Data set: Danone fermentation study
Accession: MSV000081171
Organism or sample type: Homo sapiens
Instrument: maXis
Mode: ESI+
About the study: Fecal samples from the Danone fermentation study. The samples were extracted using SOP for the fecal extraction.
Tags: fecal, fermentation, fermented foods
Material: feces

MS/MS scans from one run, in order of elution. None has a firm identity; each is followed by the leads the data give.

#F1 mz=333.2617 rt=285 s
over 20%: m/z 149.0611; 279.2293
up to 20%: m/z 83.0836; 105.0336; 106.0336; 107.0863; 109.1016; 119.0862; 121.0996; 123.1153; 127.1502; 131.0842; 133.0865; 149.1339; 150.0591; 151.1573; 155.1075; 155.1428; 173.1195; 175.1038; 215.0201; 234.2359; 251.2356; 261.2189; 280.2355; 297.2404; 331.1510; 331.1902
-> Best ion formula, uncertain: C18H37O5+. This scan alone may not settle the call.

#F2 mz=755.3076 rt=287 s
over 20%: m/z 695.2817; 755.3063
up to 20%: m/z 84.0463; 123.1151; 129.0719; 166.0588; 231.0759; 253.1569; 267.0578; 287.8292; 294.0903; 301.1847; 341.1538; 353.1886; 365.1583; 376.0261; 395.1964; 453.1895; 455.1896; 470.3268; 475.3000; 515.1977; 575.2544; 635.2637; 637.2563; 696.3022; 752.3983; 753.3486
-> Best ion formula, uncertain: C34H52NaO17+.

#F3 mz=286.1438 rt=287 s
over 20%: m/z 201.0548 [C12H9O3+]; 286.1447 [C17H20NO3+ (precursor)]
up to 20%: m/z 84.0832; 91.0539; 112.0746; 115.0542 [C9H7+]; 116.0595; 126.0926; 135.0142; 135.0428; 143.0493 [C10H7O+]; 151.0995; 152.0995; 159.0312; 167.1076; 171.0435 [C11H7O2+]; 172.0493; 173.0610; 181.9137; 184.0775; 202.0576; 207.0982; 227.1128; 231.1731; 251.2011; 267.1697; 267.2003; 269.1738
-> Ion formula C17H20NO3+; adduct and structure open. This scan alone may not settle the call. (p = 0.98)

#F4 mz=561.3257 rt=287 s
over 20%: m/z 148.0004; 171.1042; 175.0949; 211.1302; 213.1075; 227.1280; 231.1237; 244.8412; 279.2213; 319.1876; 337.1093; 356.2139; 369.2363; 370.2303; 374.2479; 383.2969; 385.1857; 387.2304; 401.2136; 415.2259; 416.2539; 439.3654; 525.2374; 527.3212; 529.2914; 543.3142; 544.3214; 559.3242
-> Best ion formula, uncertain: C28H49O11+. This scan alone may not settle the call.

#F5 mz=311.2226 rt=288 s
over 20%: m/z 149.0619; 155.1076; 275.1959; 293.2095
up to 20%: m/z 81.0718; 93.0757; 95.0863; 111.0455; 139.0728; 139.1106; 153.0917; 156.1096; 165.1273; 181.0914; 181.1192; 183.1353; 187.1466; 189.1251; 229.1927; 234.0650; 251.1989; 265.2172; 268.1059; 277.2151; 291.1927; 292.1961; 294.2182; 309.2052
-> Best ion formula, uncertain: C18H31O4+.

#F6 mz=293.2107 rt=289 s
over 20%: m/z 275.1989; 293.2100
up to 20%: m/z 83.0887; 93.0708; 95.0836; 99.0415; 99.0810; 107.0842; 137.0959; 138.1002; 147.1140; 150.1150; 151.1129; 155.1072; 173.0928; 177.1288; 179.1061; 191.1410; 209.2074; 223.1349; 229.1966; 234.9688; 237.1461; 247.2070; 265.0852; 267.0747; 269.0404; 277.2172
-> Ion formula C18H29O3+; adduct and structure open.

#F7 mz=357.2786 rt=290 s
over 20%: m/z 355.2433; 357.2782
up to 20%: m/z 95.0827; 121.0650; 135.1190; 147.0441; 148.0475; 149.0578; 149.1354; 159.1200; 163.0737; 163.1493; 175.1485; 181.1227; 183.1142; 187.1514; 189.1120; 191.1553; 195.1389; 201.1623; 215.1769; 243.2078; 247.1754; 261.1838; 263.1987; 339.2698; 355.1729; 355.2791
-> Best ion formula, uncertain: C24H37O2+.

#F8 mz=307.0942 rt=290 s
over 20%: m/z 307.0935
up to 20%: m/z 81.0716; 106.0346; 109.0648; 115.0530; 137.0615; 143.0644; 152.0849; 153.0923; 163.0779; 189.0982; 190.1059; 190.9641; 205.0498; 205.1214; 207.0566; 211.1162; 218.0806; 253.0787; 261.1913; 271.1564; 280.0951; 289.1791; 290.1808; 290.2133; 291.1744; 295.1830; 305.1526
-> Best ion formula, uncertain: C17H16NaO4+. This scan alone may not settle the call.

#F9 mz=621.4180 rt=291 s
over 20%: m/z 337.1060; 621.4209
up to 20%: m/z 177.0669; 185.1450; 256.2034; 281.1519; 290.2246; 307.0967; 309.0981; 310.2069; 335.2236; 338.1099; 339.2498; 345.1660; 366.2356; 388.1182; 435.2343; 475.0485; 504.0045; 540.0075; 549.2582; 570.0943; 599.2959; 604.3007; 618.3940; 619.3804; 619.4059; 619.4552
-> Best ion formula, uncertain: C30H62NaO11+. This ion alone may not settle the call.

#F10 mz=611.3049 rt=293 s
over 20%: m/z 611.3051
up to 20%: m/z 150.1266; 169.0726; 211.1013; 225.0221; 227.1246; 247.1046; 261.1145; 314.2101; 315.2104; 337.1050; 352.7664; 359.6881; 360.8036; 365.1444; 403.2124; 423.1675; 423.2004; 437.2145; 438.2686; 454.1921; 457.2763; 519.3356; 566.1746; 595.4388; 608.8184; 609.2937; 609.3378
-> Ion formula C29H48NaO12+; adduct and structure open. This scan alone may not settle the call.

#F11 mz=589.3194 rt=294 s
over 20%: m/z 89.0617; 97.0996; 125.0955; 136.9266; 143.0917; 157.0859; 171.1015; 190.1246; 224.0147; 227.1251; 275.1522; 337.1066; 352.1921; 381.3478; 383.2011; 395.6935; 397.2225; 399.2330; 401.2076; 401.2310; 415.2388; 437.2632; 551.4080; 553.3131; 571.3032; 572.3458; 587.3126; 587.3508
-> Best ion formula, uncertain: C29H49O12+. This scan alone may not settle the call. Much of the strong signal is not assigned to this ion.

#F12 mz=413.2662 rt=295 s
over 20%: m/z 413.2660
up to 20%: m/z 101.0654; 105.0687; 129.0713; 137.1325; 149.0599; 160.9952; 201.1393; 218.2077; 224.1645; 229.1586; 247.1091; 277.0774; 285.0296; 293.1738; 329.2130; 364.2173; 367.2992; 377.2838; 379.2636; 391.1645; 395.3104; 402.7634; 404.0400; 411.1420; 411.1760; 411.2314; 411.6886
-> Best ion formula, uncertain: C24H38NaO4+.

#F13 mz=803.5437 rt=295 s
over 20%: m/z 413.2656 [C24H38NaO4+]; 414.2684
up to 20%: m/z 145.0971; 293.9318; 309.2558; 310.2635; 327.1608; 337.2552; 353.0249; 355.2527; 356.2627; 373.2766; 376.9551; 392.2678; 409.2190; 409.3212; 411.2246; 414.2279; 415.2765; 431.2730; 439.1763; 486.2101; 586.2269; 605.3947; 606.3985; 688.2087; 708.6484; 803.5432 [C48H76NaO8+ (precursor)]
-> Ion formula C48H76NaO8+; adduct and structure open. This scan alone may not settle the call. (p = 0.97)

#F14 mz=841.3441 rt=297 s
over 20%: m/z 841.3534 [C38H58NaO19+ (precursor)]
up to 20%: m/z 133.1021 [C10H13+]; 211.1103 [C13H16NaO+]; 264.1349; 279.1776; 280.1754; 339.1974 [C22H27O3+]; 349.0418 [C12H13O12+]; 366.1035; 400.2256 [C24H32O5+•]; 413.2427 [C27H34NaO2+]; 421.1964; 438.1731; 440.2565; 481.2211 [C26H34NaO7+]; 510.3255; 536.5703; 541.2505; 599.3684; 623.9037; 661.2846 [C32H46NaO13+]; 688.4098; 721.3113 [C36H49O15+]; 722.3036 [C32H50O18+•]; 781.3213 [C36H54NaO17+]; 782.3401 [C38H54O17+•]; 837.4376; 837.5545
-> Best ion formula, uncertain: C38H58NaO19+. This scan alone may not settle the call. (p = 0.81)

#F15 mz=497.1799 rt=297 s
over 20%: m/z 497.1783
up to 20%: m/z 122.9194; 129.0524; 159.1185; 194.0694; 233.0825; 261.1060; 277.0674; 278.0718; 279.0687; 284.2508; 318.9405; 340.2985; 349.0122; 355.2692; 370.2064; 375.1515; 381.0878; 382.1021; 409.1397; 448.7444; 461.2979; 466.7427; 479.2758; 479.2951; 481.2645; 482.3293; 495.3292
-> Best ion formula, uncertain: C25H30NaO9+. This scan alone may not settle the call.

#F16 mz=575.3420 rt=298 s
over 20%: m/z 125.0966 [C8H13O+]; 153.0928; 171.1031; 189.1120 [C9H17O4+]; 227.1284 [C12H19O4+]; 245.1397 [C12H21O5+]; 261.1111 [C15H17O4+]; 337.1028; 365.1386; 369.2250 [C20H33O6+]; 387.2372 [C20H35O7+]; 415.2320 [C21H35O8+]; 539.3258; 540.3264 [C29H48O9+•]; 555.3476; 557.3353 [C29H49O10+]; 558.3423 [C29H50O10+•]
up to 20%: m/z 143.1073 [C8H15O2+]; 228.1293; 246.1436; 262.1155; 338.1052; 370.2307; 399.2354 [C21H35O7+]; 416.2316; 538.3524; 555.3006; 573.3517
-> Best ion formula, uncertain: C29H51O11+.

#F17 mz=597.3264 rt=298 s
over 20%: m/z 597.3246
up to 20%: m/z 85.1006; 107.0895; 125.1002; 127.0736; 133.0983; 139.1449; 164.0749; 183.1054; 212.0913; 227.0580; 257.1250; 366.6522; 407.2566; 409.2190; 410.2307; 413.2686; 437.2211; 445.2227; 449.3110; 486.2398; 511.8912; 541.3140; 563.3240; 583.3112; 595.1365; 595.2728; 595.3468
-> Ion formula C29H50NaO11+; adduct and structure open. This scan alone may not settle the call.

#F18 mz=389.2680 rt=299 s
over 20%: m/z 325.2505 [C23H33O+]; 371.2567 [C24H35O3+]; 372.2623; 373.2689
up to 20%: m/z 147.1164 [C11H15+]; 149.0569; 157.1000; 158.1075; 161.0992; 161.1314; 165.1246; 169.1050; 187.1471 [C14H19+]; 199.1449; 213.1590; 223.1351; 245.1619; 307.2426 [C23H31+]; 309.2516; 326.2563; 335.2309; 353.2458 [C24H33O2+]; 354.2556; 355.2597; 372.2231; 387.2483; 387.2923; 389.2657 [C24H37O4+ (precursor)]
-> Ion formula C24H37O4+; adduct and structure open. This scan alone may not settle the call. (p = 0.98).
Structure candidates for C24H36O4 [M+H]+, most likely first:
  3,12-Diketocholanic acid, CC(CCC(=O)O)C1CCC2C3CCC4CC(=O)CCC4(C)C3CC(=O)C12C (0.16)
  9(11),(5beta)-Cholenic acid-3alpha-ol-12-one, CC(CCC(=O)O)C1CCC2C3CCC4CC(O)CCC4(C)C3=CC(=O)C12C (0.09)
  3alpha-Hydroxy-12-oxo-5beta-chol-7-en-24-oic Acid, CC(CCC(=O)O)C1CCC2C3=CCC4CC(O)CCC4(C)C3CC(=O)C21C (0.04)
  none of these (0.71)

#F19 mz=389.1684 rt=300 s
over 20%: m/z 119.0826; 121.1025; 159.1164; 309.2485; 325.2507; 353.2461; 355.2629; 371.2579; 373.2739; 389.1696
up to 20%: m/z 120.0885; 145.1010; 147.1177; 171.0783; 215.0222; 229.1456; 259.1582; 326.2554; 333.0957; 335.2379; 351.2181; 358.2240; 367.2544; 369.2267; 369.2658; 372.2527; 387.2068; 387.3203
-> Fragments with one fitting formula: 159.1164 C12H15+, 147.1177 C11H15+, 145.1010 C11H13+. Formula: undetermined. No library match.
